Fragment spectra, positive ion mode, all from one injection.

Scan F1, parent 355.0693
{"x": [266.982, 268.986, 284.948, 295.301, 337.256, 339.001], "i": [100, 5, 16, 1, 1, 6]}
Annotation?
Likely siloxane background ion. A better scan would help confirm this. Elutes at 13.1 min.

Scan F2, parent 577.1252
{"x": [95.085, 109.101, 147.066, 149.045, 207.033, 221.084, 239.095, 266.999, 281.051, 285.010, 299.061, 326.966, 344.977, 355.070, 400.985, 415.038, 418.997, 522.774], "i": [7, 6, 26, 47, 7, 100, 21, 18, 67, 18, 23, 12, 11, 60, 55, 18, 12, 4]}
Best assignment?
Fragments with one fitting formula: 109.101 C8H13+, 95.085 C7H11+. No confident formula. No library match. Elutes at 13.2 min.

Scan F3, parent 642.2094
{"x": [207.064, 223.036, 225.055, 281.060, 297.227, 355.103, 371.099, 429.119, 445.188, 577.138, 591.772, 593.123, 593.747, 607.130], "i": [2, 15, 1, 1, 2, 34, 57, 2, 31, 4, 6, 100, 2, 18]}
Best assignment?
Likely siloxane background ion. A better scan would help confirm this. Elutes at 13.2 min.

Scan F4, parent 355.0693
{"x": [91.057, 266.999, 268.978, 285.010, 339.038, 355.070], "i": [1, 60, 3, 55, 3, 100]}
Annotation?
Likely siloxane background ion. Elutes at 13.2 min.

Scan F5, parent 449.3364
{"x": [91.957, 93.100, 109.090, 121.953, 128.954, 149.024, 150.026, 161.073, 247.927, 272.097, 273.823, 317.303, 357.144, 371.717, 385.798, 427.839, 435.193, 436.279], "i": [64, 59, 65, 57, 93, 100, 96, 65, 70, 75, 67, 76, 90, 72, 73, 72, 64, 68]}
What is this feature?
Best ion formula, uncertain: C26H45N2O4+. A better scan would help confirm this. Elutes at 13.4 min.

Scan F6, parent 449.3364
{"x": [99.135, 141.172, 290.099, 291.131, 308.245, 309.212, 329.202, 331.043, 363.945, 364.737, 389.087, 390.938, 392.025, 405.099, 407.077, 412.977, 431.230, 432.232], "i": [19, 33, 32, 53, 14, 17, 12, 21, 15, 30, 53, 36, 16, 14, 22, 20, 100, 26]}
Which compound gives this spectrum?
Best ion formula, uncertain: C26H45N2O4+. A better scan would help confirm this. Some main peaks are unassigned, so the spectrum may be mixed. Elutes at 13.4 min.

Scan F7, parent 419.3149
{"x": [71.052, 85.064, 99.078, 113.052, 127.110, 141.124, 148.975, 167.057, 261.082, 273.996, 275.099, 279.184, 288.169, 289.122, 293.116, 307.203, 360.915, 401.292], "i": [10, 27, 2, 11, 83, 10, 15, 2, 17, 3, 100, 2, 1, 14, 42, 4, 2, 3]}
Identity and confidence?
Best ion formula, uncertain: C26H43O4+. A better scan would help confirm this. Some main peaks are unassigned, so the spectrum may be mixed. Elutes at 13.5 min.

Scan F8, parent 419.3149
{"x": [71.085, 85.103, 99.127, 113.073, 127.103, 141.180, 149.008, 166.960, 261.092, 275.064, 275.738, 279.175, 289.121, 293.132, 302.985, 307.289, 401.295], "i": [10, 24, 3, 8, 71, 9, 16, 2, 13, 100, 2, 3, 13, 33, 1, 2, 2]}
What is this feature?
Best ion formula, uncertain: C26H43O4+. A better scan would help confirm this. Some main peaks are unassigned, so the spectrum may be mixed. Elutes at 13.6 min.

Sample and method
Acquired on: LTQ Velos ETD
Run type: blank
Method: LC-MS/MS lipidomics, positive mode
Data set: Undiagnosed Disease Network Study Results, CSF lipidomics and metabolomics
